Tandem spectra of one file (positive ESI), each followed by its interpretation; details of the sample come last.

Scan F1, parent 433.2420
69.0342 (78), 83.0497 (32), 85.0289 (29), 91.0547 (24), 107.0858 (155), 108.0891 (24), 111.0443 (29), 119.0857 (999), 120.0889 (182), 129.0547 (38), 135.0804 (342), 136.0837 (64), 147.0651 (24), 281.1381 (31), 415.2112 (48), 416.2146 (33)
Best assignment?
Low-mass fragments fit 119.0857 C9H11+, 107.0858 C8H11+, 69.0342 C4H5O+. Formula candidates: C22H33N4O5+ 0.19. tR 52 s.

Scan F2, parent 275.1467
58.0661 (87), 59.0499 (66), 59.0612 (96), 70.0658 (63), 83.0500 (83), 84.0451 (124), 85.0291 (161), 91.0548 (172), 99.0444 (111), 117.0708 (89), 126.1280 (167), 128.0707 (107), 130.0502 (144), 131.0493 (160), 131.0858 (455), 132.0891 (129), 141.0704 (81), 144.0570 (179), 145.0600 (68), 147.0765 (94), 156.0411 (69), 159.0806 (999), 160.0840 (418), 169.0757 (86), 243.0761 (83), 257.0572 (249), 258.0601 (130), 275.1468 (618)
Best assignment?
Low-mass fragments fit 141.0704 C11H9+, 131.0858 C10H11+, 126.1280 C8H16N+, 117.0708 C9H9+, 91.0548 C7H7+, 84.0451 C4H6NO+, 83.0500 C5H7O+, 70.0658 C4H8N+, 59.0612 C2H7N2+, 59.0499 C3H7O+, 58.0661 C3H8N+. tR 46 s.

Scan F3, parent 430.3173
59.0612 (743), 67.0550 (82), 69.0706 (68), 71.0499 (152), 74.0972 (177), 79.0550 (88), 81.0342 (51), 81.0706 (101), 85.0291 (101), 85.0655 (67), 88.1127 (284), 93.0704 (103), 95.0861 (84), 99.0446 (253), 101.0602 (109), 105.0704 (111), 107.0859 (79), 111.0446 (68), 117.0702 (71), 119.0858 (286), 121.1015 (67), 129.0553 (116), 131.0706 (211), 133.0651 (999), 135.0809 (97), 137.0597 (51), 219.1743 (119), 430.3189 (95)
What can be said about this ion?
Low-mass fragments fit 121.1015 C9H13+, 119.0858 C9H11+, 117.0702 C9H9+, 107.0859 C8H11+, 105.0704 C8H9+, 95.0861 C7H11+, 93.0704 C7H9+, 88.1127 C5H14N+, 85.0655 C5H9O+, 85.0291 C4H5O2+, 81.0706 C6H9+, 81.0342 C5H5O+, 79.0550 C6H7+, 74.0972 C4H12N+, 71.0499 C4H7O+, 69.0706 C5H9+, 67.0550 C5H7+, 59.0612 C2H7N2+. tR 51 s.

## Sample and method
Source: Homo sapiens
Extract: chloroform/methanol (2:1)
Material: plasma
Dataset: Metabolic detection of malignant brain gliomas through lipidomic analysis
Tags: Malignant brain gliomas, Lipidomics
Repository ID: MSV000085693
